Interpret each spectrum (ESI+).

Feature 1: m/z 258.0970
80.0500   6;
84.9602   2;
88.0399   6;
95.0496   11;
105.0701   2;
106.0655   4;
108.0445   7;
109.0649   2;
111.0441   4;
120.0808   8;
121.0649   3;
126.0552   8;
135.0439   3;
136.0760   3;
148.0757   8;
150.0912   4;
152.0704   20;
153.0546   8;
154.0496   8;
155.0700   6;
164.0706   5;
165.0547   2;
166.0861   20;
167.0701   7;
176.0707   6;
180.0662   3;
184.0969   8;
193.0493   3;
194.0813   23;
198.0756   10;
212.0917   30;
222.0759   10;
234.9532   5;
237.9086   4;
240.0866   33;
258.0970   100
Ion C11H16NO6+, likely [M+H]+ of C11H15NO6; structure open. Class: Carboxylic acids and derivatives. Confidence 0.84. It comes off at 0.8 min.
Fragment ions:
80.0500: C5H6N+
88.0399: C3H6NO2+
95.0496: C6H7O+
105.0701: C8H9+
106.0655: C7H8N+
108.0445: C6H6NO+
109.0649: C7H9O+
111.0441: C6H7O2+
120.0808: C8H10N+
121.0649: C8H9O+
126.0552: C6H8NO2+
135.0439: C8H7O2+
136.0760: C8H10NO+
148.0757: C9H10NO+
150.0912: C9H12NO+
152.0704: C8H10NO2+
153.0546: C8H9O3+
154.0496: C7H8NO3+
155.0700: C8H11O3+
164.0706: C9H10NO2+ (loss of C2H6O4)
165.0547: C9H9O3+ (loss of C2H7NO3)
166.0861: C9H12NO2+ (loss of C2H4O4)
167.0701: C9H11O3+ (loss of C2H5NO3)
176.0707: C10H10NO2+ (loss of CH6O4)
180.0662: C9H10NO3+ (loss of C2H6O3)
184.0969: C9H14NO3+ (loss of C2H2O3)
193.0493: C10H9O4+ (loss of CH7NO2)
194.0813: C10H12NO3+ (loss of CH2O2 + H2O)
198.0756: C9H12NO4+ (loss of C2H4O2)
212.0917: C10H14NO4+ (loss of CH2O2)
222.0759: C11H12NO4+ (loss of 2 H2O)
240.0866: C11H14NO5+ (loss of H2O)
258.0970: C11H16NO6+ (precursor)

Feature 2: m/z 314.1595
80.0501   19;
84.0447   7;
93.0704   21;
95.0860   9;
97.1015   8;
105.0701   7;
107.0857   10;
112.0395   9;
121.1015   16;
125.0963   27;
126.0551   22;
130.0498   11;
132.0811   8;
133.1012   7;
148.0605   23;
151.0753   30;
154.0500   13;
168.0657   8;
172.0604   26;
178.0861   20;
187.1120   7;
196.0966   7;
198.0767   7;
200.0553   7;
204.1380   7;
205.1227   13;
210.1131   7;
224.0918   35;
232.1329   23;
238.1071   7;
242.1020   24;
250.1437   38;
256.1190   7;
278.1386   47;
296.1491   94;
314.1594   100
Ion C15H24NO6+, likely [M+H]+ of C15H23NO6; structure open. Confidence 0.86. It comes off at 0.9 min.
Fragment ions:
80.0501: C5H6N+
84.0447: C4H6NO+
93.0704: C7H9+
95.0860: C7H11+
97.1015: C7H13+
105.0701: C8H9+
107.0857: C8H11+
112.0395: C5H6NO2+
121.1015: C9H13+
125.0963: C8H13O+
126.0551: C6H8NO2+
130.0498: C5H8NO3+
132.0811: C9H10N+
133.1012: C10H13+
148.0605: C5H10NO4+
151.0753: C9H11O2+
154.0500: C7H8NO3+
168.0657: C8H10NO3+
172.0604: C7H10NO4+
178.0861: C10H12NO2+
187.1120: C13H15O+
196.0966: C10H14NO3+
198.0767: C9H12NO4+
200.0553: C8H10NO5+
204.1380: C13H18NO+
205.1227: C13H17O2+
210.1131: C11H16NO3+
224.0918: C11H14NO4+ (loss of C4H10O2)
232.1329: C14H18NO2+ (loss of CH6O4)
238.1071: C12H16NO4+ (loss of C3H8O2)
242.1020: C11H16NO5+ (loss of C4H8O)
250.1437: C14H20NO3+ (loss of CH2O2 + H2O)
256.1190: C12H18NO5+ (loss of C3H6O)
278.1386: C15H20NO4+ (loss of 2 H2O)
296.1491: C15H22NO5+ (loss of H2O)
314.1594: C15H24NO6+ (precursor)

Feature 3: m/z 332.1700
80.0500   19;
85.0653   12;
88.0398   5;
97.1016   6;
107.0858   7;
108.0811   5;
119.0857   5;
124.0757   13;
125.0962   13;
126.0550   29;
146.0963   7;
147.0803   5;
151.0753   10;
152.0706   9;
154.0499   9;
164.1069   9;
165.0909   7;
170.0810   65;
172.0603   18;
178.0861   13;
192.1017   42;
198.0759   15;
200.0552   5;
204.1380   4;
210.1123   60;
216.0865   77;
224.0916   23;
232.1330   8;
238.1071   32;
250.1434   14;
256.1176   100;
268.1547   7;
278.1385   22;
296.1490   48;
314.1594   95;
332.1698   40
Ion C15H26NO7+, likely [M+H]+ of C15H25NO7; structure open. Class: Carboxylic acids and derivatives. Confidence 0.97. It comes off at 0.7 min.
Fragment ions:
80.0500: C5H6N+
85.0653: C5H9O+
88.0398: C3H6NO2+
97.1016: C7H13+
107.0858: C8H11+
108.0811: C7H10N+
119.0857: C9H11+
124.0757: C7H10NO+
125.0962: C8H13O+
126.0550: C6H8NO2+
146.0963: C10H12N+
147.0803: C10H11O+
151.0753: C9H11O2+
152.0706: C8H10NO2+
154.0499: C7H8NO3+
164.1069: C10H14NO+
165.0909: C10H13O2+
170.0810: C8H12NO3+
172.0603: C7H10NO4+
178.0861: C10H12NO2+
198.0759: C9H12NO4+
200.0552: C8H10NO5+
204.1380: C13H18NO+
210.1123: C11H16NO3+
216.0865: C9H14NO5+
232.1330: C14H18NO2+
238.1071: C12H16NO4+ (loss of C3H10O3)
268.1547: C14H22NO4+ (loss of CH2O2 + H2O)
278.1385: C15H20NO4+ (loss of 3 H2O)
332.1698: C15H26NO7+ (precursor)

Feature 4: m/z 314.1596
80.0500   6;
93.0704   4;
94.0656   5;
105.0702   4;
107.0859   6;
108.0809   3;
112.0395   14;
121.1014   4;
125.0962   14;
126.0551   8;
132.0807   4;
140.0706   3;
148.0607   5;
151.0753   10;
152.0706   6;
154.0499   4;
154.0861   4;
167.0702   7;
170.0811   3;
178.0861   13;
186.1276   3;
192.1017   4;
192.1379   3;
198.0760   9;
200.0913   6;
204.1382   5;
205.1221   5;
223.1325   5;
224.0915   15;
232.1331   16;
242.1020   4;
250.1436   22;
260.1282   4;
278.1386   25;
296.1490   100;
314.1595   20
Ion C15H24NO6+, likely [M+H]+ of C15H23NO6; structure open. Confidence 0.87. It comes off at 1.8 min.
Fragment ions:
80.0500: C5H6N+
93.0704: C7H9+
94.0656: C6H8N+
105.0702: C8H9+
107.0859: C8H11+
112.0395: C5H6NO2+
125.0962: C8H13O+
126.0551: C6H8NO2+
132.0807: C9H10N+
148.0607: C5H10NO4+
151.0753: C9H11O2+
152.0706: C8H10NO2+
154.0499: C7H8NO3+
154.0861: C8H12NO2+
167.0702: C9H11O3+
178.0861: C10H12NO2+
198.0760: C9H12NO4+
200.0913: C9H14NO4+
204.1382: C13H18NO+
205.1221: C13H17O2+
223.1325: C13H19O3+ (loss of C2H5NO3)
224.0915: C11H14NO4+ (loss of C4H10O2)
232.1331: C14H18NO2+ (loss of CH6O4)
242.1020: C11H16NO5+ (loss of C4H8O)
250.1436: C14H20NO3+ (loss of CH2O2 + H2O)
278.1386: C15H20NO4+ (loss of 2 H2O)
314.1595: C15H24NO6+ (precursor)
Possible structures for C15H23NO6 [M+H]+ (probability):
0.12 CC(=CCCC(C)C(=O)O)C1CNC(C(=O)O)C1CC(=O)O
0.88 something else

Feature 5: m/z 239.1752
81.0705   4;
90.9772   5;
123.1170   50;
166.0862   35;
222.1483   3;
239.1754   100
[M+H]+ of C13H22N2O2; best candidate, uncertain: 1-(2,2,6,6-tetramethylpiperidin-4-yl)pyrrolidine-2,5-dione, CC1(C)CC(N2C(=O)CCC2=O)CC(C)(C)N1. Confidence 0.53. It comes off at 1.6 min.
Fragment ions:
81.0705: C6H9+
123.1170: C9H15+
166.0862: C9H12NO2+ (loss of C4H11N)
239.1754: C13H23N2O2+ (precursor)
Possible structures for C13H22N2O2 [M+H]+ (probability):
0.53 1-(2,2,6,6-tetramethylpiperidin-4-yl)pyrrolidine-2,5-dione, CC1(C)CC(N2C(=O)CCC2=O)CC(C)(C)N1
0.47 something else

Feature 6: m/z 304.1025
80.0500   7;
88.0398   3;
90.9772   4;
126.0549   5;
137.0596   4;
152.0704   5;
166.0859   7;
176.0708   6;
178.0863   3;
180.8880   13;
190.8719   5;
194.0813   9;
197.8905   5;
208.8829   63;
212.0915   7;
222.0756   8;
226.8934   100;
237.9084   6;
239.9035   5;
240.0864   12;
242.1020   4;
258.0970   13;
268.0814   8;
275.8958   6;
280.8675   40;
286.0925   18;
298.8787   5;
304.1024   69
Best ion formula, uncertain: C12H18NO8+. Much of the strong signal is not assigned to this ion. It comes off at 0.7 min.

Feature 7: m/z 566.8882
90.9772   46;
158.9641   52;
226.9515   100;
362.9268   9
Reads as inorganic or metal-containing ion. Confidence 0.80. It comes off at 0.6 min.

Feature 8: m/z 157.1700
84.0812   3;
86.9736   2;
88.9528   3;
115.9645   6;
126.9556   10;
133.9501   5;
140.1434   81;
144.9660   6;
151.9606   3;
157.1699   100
Best ion formula, uncertain: C9H21N2+. The call may need more than this one scan. Confidence 0.84. It comes off at 0.6 min.
Fragment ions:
140.1434: C9H18N+ (loss of NH3)
157.1699: C9H21N2+ (precursor)
Possible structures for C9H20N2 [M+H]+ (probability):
0.12 4-Amino-2,2,6,6-tetramethylpyridine, CC1(C)CC(N)CC(C)(C)N1
0.88 something else

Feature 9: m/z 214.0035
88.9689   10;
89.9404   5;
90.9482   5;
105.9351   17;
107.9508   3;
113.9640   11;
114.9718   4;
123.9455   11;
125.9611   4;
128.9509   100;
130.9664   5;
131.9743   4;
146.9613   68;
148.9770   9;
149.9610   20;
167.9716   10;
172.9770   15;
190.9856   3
Reads as inorganic or metal-containing ion. Confidence 0.80. It comes off at 0.8 min.

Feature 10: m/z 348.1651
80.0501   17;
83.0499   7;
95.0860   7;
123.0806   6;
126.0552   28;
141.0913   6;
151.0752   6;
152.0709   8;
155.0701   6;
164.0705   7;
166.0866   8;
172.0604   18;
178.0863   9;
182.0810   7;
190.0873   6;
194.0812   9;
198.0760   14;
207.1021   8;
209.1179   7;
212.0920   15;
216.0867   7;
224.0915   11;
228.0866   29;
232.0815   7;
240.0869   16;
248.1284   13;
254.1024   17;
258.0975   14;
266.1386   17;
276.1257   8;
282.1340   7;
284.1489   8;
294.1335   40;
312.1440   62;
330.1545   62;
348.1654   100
Ion C15H26NO8+, likely [M+H]+ of C15H25NO8; structure open. Confidence 0.95. It comes off at 0.8 min.
Fragment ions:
80.0501: C5H6N+
83.0499: C5H7O+
95.0860: C7H11+
123.0806: C8H11O+
126.0552: C6H8NO2+
141.0913: C8H13O2+
151.0752: C9H11O2+
152.0709: C8H10NO2+
155.0701: C8H11O3+
164.0705: C9H10NO2+
166.0866: C9H12NO2+
172.0604: C7H10NO4+
178.0863: C10H12NO2+
182.0810: C9H12NO3+
190.0873: C11H12NO2+
198.0760: C9H12NO4+
207.1021: C12H15O3+
209.1179: C12H17O3+
212.0920: C10H14NO4+
216.0867: C9H14NO5+
228.0866: C10H14NO5+
232.0815: C9H14NO6+
248.1284: C14H18NO3+
254.1024: C12H16NO5+ (loss of C3H10O3)
258.0975: C11H16NO6+ (loss of C4H10O2)
266.1386: C14H20NO4+ (loss of CH6O4)
282.1340: C14H20NO5+ (loss of CH6O3)
294.1335: C15H20NO5+ (loss of 3 H2O)
348.1654: C15H26NO8+ (precursor)

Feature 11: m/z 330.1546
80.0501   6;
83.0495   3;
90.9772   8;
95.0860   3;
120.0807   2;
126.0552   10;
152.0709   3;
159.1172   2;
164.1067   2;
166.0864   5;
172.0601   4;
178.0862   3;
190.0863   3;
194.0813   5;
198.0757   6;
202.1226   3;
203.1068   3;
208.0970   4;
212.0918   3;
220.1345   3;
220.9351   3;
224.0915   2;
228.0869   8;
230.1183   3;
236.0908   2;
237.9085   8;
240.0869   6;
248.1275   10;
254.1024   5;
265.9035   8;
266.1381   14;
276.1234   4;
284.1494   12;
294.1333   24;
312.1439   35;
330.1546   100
The ion is C15H24NO7+. It comes off at 0.9 min.

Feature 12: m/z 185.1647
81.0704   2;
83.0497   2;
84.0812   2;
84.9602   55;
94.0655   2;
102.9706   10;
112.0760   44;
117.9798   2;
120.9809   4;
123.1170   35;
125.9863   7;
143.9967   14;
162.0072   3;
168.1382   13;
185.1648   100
The ion is C10H21N2O+. Confidence 0.96. It comes off at 0.9 min.
Fragment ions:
112.0760: C6H10NO+ (loss of C4H11N)
123.1170: C9H15+ (loss of CH6N2O)
168.1382: C10H18NO+ (loss of NH3)
185.1648: C10H21N2O+ (precursor)

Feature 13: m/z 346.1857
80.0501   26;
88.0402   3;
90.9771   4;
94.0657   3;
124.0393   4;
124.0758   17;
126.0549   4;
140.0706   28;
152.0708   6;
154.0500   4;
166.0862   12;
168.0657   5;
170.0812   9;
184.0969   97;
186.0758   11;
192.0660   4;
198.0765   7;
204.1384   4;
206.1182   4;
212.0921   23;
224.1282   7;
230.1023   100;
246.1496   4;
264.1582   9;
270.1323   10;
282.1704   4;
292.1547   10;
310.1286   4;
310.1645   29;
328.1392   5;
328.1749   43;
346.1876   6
Ion C16H28NO7+, likely [M+H]+ of C16H27NO7; structure open. Confidence 0.90. It comes off at 1.0 min.
Fragment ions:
80.0501: C5H6N+
124.0393: C6H6NO2+
124.0758: C7H10NO+
140.0706: C7H10NO2+
152.0708: C8H10NO2+
166.0862: C9H12NO2+
168.0657: C8H10NO3+
170.0812: C8H12NO3+
184.0969: C9H14NO3+
186.0758: C8H12NO4+
198.0765: C9H12NO4+
212.0921: C10H14NO4+
224.1282: C12H18NO3+
230.1023: C10H16NO5+
282.1704: C15H24NO4+ (loss of CH2O2 + H2O)
292.1547: C16H22NO4+ (loss of 3 H2O)
346.1876: C16H28NO7+ (precursor)

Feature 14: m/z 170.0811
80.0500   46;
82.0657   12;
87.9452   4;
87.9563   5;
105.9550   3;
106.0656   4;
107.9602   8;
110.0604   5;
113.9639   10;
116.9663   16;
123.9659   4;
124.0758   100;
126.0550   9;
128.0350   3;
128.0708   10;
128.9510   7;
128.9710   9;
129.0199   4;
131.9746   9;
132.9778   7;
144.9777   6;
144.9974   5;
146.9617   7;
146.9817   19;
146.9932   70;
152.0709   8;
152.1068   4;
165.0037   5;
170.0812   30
Ion C8H12NO3+, likely [M+H]+ of C8H11NO3; structure open. Confidence 0.84. It comes off at 0.7 min.
Fragment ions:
80.0500: C5H6N+ (loss of C3H6O3)
82.0657: C5H8N+ (loss of C3H4O3)
110.0604: C6H8NO+ (loss of C2H4O2)
124.0758: C7H10NO+ (loss of CH2O2)
126.0550: C6H8NO2+ (loss of C2H4O)
128.0708: C6H10NO2+ (loss of C2H2O)
152.0709: C8H10NO2+ (loss of H2O)
170.0812: C8H12NO3+ (precursor)

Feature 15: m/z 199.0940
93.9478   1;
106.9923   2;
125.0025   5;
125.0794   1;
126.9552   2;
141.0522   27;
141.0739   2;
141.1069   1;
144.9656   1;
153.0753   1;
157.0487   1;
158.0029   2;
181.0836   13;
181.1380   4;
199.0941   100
Ion C8H16NaO4+, likely [M+Na]+ of C8H16O4; structure open. Confidence 0.83. It comes off at 1.3 min.
Fragment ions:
141.0522: C5H10NaO3+ (loss of C3H6O)
181.0836: C8H14NaO3+ (loss of H2O)
199.0941: C8H16NaO4+ (precursor)

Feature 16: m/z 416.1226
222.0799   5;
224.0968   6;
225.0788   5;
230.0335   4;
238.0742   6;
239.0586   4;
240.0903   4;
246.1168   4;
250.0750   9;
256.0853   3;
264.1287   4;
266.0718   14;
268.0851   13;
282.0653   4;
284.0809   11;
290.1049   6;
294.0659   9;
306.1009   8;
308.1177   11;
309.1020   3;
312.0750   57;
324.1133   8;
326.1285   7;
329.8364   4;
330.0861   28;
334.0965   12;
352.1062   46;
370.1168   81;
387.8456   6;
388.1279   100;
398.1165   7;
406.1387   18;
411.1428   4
Precursor loses CO to 388.1279, C5H8O4 to 284.0809. It comes off at 0.9 min.

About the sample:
Acquired on: Q Exactive
Study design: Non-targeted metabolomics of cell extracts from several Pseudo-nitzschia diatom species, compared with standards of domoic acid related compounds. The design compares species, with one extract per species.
Run type: standard
Method: Q Exactive, positive mode, top5 DDA
Dataset: Pseudonitzschia Cell Extracts 191228
MassIVE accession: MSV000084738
